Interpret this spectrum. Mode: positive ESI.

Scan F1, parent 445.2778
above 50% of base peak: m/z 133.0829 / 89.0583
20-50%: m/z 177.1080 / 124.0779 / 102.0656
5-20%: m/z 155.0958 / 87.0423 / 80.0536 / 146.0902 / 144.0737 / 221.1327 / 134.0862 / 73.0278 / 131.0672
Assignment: Small ions: 102.0656 C3H8N3O+, 73.0278 C3H5O2+. It comes off at 256 s.

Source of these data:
Source given for the study: food metagenome
MS platform: maXis
Preparation in this study: Standard ethanol extraction of liquid foods; C18 reversed-phase UHPLC on a Bruker maXis Impact, positive polarity data-dependent MS/MS.
Extract: ethanol
Method: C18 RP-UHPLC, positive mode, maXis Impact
Dataset: GFOP - Food - Plate8 normalLQ
Tags: Global FoodOmics, GFOP, food, beverage, liquid, metabolome
